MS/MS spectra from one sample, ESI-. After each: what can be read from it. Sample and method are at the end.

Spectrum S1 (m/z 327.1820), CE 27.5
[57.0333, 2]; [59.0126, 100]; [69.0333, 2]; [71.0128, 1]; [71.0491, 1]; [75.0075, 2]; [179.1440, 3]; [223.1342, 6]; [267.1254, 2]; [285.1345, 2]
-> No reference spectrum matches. Formula candidates: C18H23N4O2- (score 0.08, explains 84%).

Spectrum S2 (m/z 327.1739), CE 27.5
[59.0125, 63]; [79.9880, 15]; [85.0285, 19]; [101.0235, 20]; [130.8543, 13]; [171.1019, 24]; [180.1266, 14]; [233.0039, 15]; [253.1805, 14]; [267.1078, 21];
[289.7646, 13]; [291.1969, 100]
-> Ion formula probably C18H28ClO3-.

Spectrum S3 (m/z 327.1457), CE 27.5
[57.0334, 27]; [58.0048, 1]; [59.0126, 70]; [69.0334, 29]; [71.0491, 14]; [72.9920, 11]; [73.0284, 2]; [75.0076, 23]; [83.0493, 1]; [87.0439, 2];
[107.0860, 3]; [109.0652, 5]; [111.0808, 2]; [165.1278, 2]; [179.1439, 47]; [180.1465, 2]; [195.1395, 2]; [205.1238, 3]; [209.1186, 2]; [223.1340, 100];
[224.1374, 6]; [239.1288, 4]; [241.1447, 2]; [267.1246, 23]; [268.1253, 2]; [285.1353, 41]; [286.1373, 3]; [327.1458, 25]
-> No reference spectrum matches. No confident formula. Neutral losses: C2H2O to 285.1353, C2H4O2 to 267.1246.

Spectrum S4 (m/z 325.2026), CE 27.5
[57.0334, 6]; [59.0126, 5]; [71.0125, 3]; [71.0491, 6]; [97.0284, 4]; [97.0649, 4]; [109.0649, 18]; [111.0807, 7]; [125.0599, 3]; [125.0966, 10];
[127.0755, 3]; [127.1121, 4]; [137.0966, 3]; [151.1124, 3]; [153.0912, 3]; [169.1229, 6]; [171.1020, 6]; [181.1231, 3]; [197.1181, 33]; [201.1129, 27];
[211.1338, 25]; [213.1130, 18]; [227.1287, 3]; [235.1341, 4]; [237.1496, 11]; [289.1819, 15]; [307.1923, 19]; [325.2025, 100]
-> A weak lead: FA 18:3;O3, C18H30O5, [M-H]-. Confidence 0.66.
Peak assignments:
- 325.2025 C18H29O5- precursor
- 307.1923 C18H27O4- (loss of H2O)
- 289.1819 C18H25O3- (loss of 2 H2O)
- 237.1496 C14H21O3- (loss of C4H8O2)
- 235.1341 C14H19O3- (loss of C4H10O2)
- 227.1287 C12H19O4- (loss of C6H10O)
- 213.1130 C11H17O4-
- 211.1338 C12H19O3-
- 201.1129 C10H17O4-
- 197.1181 C11H17O3-
- 181.1231 C11H17O2-
- 169.1229 C10H17O2-
- 151.1124 C10H15O-
- 137.0966 C9H13O-
- 125.0966 C8H13O-

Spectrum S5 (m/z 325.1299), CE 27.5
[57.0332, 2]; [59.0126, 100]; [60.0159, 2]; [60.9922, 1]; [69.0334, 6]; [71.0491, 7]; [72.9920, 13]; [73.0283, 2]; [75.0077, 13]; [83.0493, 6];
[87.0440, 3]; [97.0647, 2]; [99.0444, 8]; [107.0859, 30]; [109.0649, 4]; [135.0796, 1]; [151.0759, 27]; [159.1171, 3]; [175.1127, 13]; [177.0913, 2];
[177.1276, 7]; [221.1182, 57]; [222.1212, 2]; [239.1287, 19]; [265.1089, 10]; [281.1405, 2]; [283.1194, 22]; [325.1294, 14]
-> The ion is C16H21O7-.

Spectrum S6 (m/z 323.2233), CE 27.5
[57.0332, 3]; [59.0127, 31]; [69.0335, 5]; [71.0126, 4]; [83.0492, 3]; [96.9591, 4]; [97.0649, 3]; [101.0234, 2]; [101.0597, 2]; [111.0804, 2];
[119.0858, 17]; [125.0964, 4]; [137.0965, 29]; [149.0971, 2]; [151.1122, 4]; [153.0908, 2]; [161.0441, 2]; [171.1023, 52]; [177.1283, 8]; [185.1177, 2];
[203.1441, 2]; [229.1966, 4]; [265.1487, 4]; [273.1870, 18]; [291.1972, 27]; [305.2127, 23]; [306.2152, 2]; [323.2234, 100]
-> Ion formula probably C19H31O4-. This spectrum alone may not be enough to confirm it. Confidence 0.59.
Peak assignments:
- 323.2234 C19H31O4- precursor
- 305.2127 C19H29O3- (loss of H2O)
- 291.1972 C18H27O3- (loss of CH4O)
- 273.1870 C18H25O2- (loss of CH6O2)
- 229.1966 C17H25- (loss of C2H6O4)
- 203.1441 C14H19O-
- 177.1283 C12H17O-
- 171.1023 C9H15O3-
- 149.0971 C10H13O-

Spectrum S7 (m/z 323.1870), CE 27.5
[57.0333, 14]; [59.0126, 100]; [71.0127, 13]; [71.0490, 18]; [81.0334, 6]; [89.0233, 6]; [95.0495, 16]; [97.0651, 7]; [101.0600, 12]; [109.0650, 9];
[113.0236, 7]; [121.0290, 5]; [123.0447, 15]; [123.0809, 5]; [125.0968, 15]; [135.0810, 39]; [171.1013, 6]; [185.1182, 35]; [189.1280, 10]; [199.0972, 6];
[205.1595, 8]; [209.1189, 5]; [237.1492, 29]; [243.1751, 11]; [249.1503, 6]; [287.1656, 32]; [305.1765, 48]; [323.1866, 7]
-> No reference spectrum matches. No confident formula. Neutral losses: H2O to 305.1765, 2 H2O to 287.1656.

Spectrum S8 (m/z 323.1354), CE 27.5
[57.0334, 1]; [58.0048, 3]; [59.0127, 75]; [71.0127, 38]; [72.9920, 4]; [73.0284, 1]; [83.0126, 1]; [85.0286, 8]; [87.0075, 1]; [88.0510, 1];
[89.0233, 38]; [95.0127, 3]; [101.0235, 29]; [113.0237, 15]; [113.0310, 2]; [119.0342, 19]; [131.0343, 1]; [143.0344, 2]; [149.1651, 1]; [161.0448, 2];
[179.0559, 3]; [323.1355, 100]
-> Ion formula probably C13H23O9-. This spectrum alone may not be enough to confirm it.

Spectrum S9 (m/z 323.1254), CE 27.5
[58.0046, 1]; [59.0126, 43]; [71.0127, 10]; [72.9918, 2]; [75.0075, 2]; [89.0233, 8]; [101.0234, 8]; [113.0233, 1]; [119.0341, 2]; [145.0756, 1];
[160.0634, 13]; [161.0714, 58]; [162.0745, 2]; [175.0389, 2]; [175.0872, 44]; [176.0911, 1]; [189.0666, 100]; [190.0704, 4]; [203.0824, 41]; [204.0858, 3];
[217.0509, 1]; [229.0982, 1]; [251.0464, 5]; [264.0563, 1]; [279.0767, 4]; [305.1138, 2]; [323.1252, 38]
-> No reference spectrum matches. Formula candidates: C16H15N6O2- (score 0.20, explains 84%). Fragments with one fitting formula: 160.0634 C7H6N5-.

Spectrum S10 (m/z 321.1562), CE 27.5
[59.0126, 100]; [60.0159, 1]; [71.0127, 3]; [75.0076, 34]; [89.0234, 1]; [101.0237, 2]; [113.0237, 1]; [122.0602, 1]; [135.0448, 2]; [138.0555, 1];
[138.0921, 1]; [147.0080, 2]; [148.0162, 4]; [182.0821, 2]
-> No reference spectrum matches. Formula candidates: C15H21N4O4- (score 0.29, explains 93%).

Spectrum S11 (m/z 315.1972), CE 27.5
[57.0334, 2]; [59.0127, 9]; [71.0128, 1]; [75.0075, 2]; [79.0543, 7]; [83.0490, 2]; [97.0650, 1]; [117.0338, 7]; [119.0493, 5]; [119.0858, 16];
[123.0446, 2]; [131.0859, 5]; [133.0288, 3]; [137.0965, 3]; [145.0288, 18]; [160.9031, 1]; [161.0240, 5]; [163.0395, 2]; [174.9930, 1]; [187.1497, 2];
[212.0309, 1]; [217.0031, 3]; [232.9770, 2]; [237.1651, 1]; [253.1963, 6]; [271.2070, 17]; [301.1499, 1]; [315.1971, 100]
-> Ion C20H27O3-, likely [M-H]- of C20H28O3; structure open.

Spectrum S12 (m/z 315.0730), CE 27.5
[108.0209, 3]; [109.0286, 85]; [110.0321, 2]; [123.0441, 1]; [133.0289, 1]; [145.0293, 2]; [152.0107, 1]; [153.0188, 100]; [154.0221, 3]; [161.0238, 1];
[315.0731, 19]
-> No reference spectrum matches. Formula candidates: C14H11N4O5- (score 0.10, explains 89%).

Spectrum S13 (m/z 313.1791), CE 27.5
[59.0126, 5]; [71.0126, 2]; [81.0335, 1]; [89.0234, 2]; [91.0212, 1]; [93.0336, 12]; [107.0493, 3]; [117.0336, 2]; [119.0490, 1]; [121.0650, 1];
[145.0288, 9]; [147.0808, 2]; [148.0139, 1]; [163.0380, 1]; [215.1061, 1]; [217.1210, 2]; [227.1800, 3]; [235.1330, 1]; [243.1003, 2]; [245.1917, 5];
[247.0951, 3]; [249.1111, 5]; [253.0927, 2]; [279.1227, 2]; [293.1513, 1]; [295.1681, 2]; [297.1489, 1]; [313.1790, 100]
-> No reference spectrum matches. No confident formula. Neutral losses: H2O to 295.1681, C3H2O3 to 227.1800.

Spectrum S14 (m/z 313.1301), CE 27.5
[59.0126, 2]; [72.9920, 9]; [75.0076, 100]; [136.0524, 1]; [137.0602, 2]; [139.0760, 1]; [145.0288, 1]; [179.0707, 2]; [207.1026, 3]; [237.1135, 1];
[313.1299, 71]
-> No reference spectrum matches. Formula candidates: C16H17N4O3- (score 0.53, explains 83%). The first would be C16H18N4O3 as [M-H]-.

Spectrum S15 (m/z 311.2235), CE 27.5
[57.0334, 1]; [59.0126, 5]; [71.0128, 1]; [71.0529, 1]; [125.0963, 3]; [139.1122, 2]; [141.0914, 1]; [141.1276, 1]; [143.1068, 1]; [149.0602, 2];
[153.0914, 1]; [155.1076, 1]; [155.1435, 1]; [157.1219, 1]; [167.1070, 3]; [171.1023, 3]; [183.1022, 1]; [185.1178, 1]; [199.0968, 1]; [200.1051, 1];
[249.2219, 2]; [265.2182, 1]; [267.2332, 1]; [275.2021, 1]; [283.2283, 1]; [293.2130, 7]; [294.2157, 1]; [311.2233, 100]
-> The ion is C18H31O4-.

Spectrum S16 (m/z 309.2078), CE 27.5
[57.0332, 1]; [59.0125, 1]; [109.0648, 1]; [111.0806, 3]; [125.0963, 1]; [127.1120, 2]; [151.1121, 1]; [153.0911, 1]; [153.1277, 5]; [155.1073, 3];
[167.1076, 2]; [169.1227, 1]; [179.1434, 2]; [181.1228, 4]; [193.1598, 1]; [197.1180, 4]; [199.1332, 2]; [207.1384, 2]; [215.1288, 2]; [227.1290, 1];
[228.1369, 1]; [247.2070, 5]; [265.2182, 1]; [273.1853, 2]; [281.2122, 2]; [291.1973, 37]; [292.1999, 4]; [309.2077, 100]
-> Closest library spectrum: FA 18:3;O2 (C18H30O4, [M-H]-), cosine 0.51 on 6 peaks; too weak to name it. Formula candidates: C18H29O4- (score 0.91, explains 38%). If C18H29O4-: fragments: 291.1973 C18H27O3-, 281.2122 C17H29O3-, 247.2070 C17H27O-, 215.1288 C11H19O4-, 197.1180 C11H17O3-, 167.1076 C10H15O2-, 155.1073 C9H15O2-. Neutral losses: H2O to 291.1973.

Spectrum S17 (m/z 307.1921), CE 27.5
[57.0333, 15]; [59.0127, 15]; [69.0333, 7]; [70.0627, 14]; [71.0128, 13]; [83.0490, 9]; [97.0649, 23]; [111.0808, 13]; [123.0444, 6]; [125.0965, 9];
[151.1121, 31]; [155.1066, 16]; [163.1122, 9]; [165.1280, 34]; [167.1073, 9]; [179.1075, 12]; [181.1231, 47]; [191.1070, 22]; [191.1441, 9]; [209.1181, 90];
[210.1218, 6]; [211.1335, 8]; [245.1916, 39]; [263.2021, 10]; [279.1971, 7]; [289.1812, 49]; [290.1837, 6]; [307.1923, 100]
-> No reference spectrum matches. No confident formula. Neutral losses: H2O to 289.1812, CO2 to 263.2021.

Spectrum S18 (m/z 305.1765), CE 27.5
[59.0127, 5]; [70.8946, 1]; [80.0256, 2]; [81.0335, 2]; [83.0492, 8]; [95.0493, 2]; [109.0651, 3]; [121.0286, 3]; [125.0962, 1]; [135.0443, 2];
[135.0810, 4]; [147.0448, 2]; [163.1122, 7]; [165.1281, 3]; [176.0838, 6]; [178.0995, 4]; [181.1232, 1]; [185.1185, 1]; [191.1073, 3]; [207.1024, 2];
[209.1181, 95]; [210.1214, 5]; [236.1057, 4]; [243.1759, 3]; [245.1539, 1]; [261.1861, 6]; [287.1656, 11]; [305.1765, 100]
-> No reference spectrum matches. Formula candidates: C18H25O4- (score 0.93, explains 43%). If C18H25O4-: assigned ions: 287.1656 C18H23O3-, 261.1861 C17H25O2-, 209.1181 C12H17O3-, 135.0810 C9H11O-. Neutral losses: H2O to 287.1656.

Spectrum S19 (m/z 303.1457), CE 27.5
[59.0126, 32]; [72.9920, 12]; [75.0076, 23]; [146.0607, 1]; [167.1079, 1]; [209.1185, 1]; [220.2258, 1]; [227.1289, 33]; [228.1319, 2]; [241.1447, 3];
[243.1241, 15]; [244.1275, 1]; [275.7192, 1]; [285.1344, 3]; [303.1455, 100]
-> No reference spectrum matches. Formula candidates: C15H19N4O3- (score 0.14, explains 62%). Neutral losses: C2H4O2 to 243.1241.

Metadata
Study organism: Causonis japonica
Mass spectrometer: Q Exactive
Data set: Reference metabolome of Causonis japonica, several tissues, redundant spectra removed
